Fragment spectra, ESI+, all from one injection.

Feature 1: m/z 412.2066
strong (>30%): 184.072 [C5H15NO4P+]
medium (5-30%): 104.105 [C5H14NO+] 124.995 150.057 151.054 [C12H7+] 176.071 180.062 233.092 [C10H18O4P+] 238.056 267.112 [C14H20O3P+] 397.129
weak (<5%): 165.063 185.076 220.053 235.049 271.099 350.102 410.161
ID: Tentatively the lipid LPC 9:1;O (C17H34NO8P, [M+H]+). A better scan would help confirm this. RT = 180 s

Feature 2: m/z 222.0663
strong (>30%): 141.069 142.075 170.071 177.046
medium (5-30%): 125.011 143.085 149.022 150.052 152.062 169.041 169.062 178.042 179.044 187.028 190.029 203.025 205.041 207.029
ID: The ion is C12H13ClNO+. A better scan would help confirm this. Much of the strong signal is not assigned to this ion. RT = 190 s

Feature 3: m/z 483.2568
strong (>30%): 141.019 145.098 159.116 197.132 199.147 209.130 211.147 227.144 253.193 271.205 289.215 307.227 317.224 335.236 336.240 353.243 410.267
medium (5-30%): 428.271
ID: Losses from the precursor: C6H8O6 to 307.227. Small ions: 159.116 C12H15+. Formula: undetermined. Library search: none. RT = 224 s

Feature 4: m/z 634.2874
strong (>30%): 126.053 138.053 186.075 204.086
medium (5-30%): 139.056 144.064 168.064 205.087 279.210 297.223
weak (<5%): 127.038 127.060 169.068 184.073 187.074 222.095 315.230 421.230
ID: Small ions: 144.064 C6H10NO3+. Formula candidates: C29H48NO12S+ 0.15. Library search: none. RT = 211 s

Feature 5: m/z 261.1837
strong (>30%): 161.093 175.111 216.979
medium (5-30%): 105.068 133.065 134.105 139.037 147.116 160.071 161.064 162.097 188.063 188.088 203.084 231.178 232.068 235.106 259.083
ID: Ion C17H25O2+, likely [M+H]+ of C17H24O2; structure open. Much of the strong signal is not assigned to this ion. RT = 159 s

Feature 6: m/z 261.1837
strong (>30%): 161.094 [C11H13O+]
medium (5-30%): 105.053 105.070 [C8H9+] 119.085 [C9H11+] 133.064 [C9H9O+] 133.099 [C10H13+] 147.084 150.048 159.090 175.108 176.114 182.084 183.085 189.999 198.949 216.977 231.174 [C16H23O+]
weak (<5%): 160.087
ID: Ion C17H25O2+, likely [M+H]+ of C17H24O2; structure open. RT = 50 s

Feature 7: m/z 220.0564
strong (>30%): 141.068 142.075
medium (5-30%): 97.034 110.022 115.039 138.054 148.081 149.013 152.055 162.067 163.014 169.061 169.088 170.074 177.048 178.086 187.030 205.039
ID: Tentative composition C9H11NNaO4+. This ion alone may not settle the call. RT = 173 s

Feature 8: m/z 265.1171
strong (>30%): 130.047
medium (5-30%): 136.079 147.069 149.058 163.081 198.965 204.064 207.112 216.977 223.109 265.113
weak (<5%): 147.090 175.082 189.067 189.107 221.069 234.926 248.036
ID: Tentative composition C13H17N2O4+. Much of the strong signal is not assigned to this ion. RT = 97 s

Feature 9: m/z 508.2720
strong (>30%): 158.095 [C11H12N+] 374.284 [C24H40NS+] 392.293 [C24H42NOS+] 410.305 [C27H40NO2+] 412.321 [C27H42NO2+] 490.258 [C27H40NO5S+]
medium (5-30%): 134.093 136.074 [C8H10NO+] 162.093 [C7H16NOS+] 215.175 255.204 273.220 [C19H29O+] 375.283 393.292 411.306 413.324 430.328 491.262
ID: Tentative composition C27H42NO6S+. RT = 226 s

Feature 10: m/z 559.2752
strong (>30%): 251.180 [C19H23+] 269.189 [C19H25O+] 311.199 329.209 [C21H29O3+] 347.219 [C21H31O4+]
medium (5-30%): 141.017 [C6H5O4+] 147.116 [C11H15+] 161.095 [C11H13O+] 173.094 [C12H13O+] 189.127 [C13H17O+] 251.142 [C18H19O+] 270.187 281.188 [C20H25O+] 287.202 293.184 330.209 348.226 365.238
ID: Ion C27H43O12+, likely [M+H]+ of C27H42O12; structure open. Likely class: Steroids and steroid derivatives. RT = 196 s

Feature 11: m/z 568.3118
strong (>30%): 126.053 [C6H8NO2+] 138.053 [C7H8NO2+] 168.064 [C8H10NO3+] 186.075 [C8H12NO4+] 204.085 [C8H14NO5+]
medium (5-30%): 139.056 144.066 [C6H10NO3+] 145.100 [C11H13+] 157.099 [C12H13+] 169.071 184.073 [C12H10NO+] 205.082 222.096 [C8H16NO6+] 263.178 [C20H23+] 269.190 [C19H25O+] 311.197 [C21H27O2+] 329.216 373.244
ID: Tentative composition C29H46NO10+. RT = 205 s

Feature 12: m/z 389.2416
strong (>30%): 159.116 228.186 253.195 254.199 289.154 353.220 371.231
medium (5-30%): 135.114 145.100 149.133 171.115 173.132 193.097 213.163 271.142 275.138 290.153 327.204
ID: Losses from the precursor: H2O to 371.231, 2 H2O to 353.220. Formula candidates: C22H33N2O4+ 0.77. Top candidate: [M+H]+ of C22H32N2O4. If C22H33N2O4+: fragments: 371.231 C22H31N2O3+, 353.220 C22H29N2O2+, 327.204 C20H27N2O2+, 290.153 C20H20NO+, 289.154 C16H21N2O3+, 275.138 C15H19N2O3+, 271.142 C16H19N2O2+, 253.195 C19H25+, 213.163 C16H21+, 193.097 C10H13N2O2+, 173.132 C13H17+, 171.115 C13H15+, 159.116 C12H15+, 145.100 C11H13+. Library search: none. RT = 227 s

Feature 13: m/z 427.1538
strong (>30%): 136.060 150.077 [C6H8N5+] 162.041 [C6H4N5O+] 295.113 [C11H15N6O4+]
medium (5-30%): 134.076 137.056 180.060 [C4H10N3O5+] 184.064 202.085 [C12H12NO2+] 210.070 [C5H12N3O6+] 216.977 226.118 [C10H16N3O3+] 235.072 257.059 [C7H9N6O5+] 259.110 303.093 305.101 410.169
ID: Tentative composition C16H23N6O8+. RT = 159 s.
Candidates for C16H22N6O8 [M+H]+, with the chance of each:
CCC(O)C(NC(=O)Nc1ncnc2c1ncn2C1OC(CO)C(O)C1O)C(=O)O: 40%
COC(C)C(NC(=O)Nc1ncnc2c1ncn2C1OCC(O)C(O)C1O)C(=O)O: 3%
COC(=O)C(NC(=O)Nc1ncnc2c1ncn2C1OC(CO)C(O)C1O)C(C)O (in silico): 3%
not listed: 54%

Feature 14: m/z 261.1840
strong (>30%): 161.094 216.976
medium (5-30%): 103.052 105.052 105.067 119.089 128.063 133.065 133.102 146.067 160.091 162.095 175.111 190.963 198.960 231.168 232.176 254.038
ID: Ion C17H25O2+, likely [M+H]+ of C17H24O2; structure open. Much of the strong signal is not assigned to this ion. RT = 111 s

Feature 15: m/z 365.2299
strong (>30%): 147.114 [C11H15+] 251.178 [C19H23+] 269.187 [C19H25O+]
medium (5-30%): 105.067 119.082 145.102 147.081 148.116 155.087 173.092 175.108 183.114 [C14H15+] 195.121 [C8H19O5+] 209.131 287.106 311.201 329.211 [C21H29O3+] 347.224
ID: Ion C21H33O5+, likely [M+H]+ of C21H32O5; structure open. RT = 179 s.
Candidates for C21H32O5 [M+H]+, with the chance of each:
Tetrahydrocortisone, CC12CCC(O)CC1CCC1C2C(=O)CC2(C)C1CCC2(O)C(=O)CO: 5%
CC(=O)OCC1(C)C(O)CCC2(C)C1CC(O)C13CC(=O)C(CCC21)C3: 3%
5beta-dihydrocortisol, CC12CCC(=O)CC1CCC1C2C(O)CC2(C)C1CCC2(O)C(=O)CO: 3%
not listed: 89%

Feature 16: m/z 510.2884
strong (>30%): 128.068 163.110 [C11H15O+] 333.219 [C24H29O+] 351.237 412.320 [C27H42NO2+] 413.322 430.329 [C27H44NO3+] 510.284 [C27H44NO6S+ (precursor)]
medium (5-30%): 126.019 145.099 161.132 [C12H17+] 187.112 208.063 [C7H14NO4S+] 288.118 414.323 431.329 458.224 476.245 [C26H38NO5S+]
ID: Tentative composition C27H44NO6S+. This ion alone may not settle the call. RT = 203 s

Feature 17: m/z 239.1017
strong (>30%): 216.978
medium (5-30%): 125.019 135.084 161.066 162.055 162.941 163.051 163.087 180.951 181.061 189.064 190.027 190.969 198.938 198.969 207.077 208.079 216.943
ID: Tentative composition C11H15N2O4+. Much of the strong signal is not assigned to this ion. RT = 59 s

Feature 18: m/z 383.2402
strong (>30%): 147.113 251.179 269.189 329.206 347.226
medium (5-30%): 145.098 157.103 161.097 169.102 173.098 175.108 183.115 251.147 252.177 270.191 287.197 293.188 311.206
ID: Tentative composition C21H35O6+. RT = 196 s

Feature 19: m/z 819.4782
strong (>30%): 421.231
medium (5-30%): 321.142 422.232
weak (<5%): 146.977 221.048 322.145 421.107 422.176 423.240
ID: Tentative composition C36H78NaO14P2+. RT = 31 s

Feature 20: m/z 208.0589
strong (>30%): 134.058 [C8H8NO+] 162.052 [C9H8NO2+] 180.066
medium (5-30%): 105.067 106.062 134.024 [C7H4NO2+] 135.058 146.065 148.997 152.067 153.061 163.048 163.067 168.112 180.022 181.064 190.048 [C10H8NO3+] 208.057 [C10H10NO4+ (precursor)]
ID: Ion C10H10NO4+, likely [M+H]+ of C10H9NO4; structure open. RT = 201 s

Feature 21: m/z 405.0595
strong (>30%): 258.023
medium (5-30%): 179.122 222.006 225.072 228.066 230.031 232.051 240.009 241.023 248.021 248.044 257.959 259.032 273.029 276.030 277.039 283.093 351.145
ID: Formula candidates: C14H17N2O10S+ 0.12. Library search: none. RT = 91 s

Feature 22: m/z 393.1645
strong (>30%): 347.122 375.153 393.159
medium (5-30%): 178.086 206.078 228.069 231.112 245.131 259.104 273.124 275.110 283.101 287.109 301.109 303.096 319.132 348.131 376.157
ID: Losses from the precursor: H2O to 375.153, C2H6O to 347.122, C6H10O5 to 231.112. Formula candidates: C20H26FN2O3S+ 0.19. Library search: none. RT = 153 s

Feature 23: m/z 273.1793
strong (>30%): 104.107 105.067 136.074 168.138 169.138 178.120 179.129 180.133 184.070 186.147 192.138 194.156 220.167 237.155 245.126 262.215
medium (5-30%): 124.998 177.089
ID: Small ions: 168.138 C10H18NO+, 104.107 C5H14NO+. Formula: undetermined. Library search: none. RT = 218 s

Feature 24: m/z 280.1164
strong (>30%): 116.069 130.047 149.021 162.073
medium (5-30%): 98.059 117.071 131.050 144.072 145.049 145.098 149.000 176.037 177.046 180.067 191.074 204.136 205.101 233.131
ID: Ion C14H18NO5+, likely [M+H]+ of C14H17NO5; structure open. RT = 206 s

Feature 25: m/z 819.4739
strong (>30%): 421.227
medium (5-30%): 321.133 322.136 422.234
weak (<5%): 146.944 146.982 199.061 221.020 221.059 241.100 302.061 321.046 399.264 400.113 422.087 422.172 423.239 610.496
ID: Tentative composition C36H78NaO14P2+. RT = 60 s.
Candidates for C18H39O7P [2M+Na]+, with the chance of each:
Tri(butoxyethyl)phosphate, CCCCOCCOP(=O)(OCCOCCCC)OCCOCCCC: 30%
not listed: 70%

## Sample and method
Source given for the study: animalia
MS platform: maXis
Preparation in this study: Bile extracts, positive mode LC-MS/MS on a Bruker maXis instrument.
Method: positive mode LC-MS/MS, maXis
Material: bile
Dataset: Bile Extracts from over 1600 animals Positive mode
Keywords: Bile Acids, Animals, Bile Salts
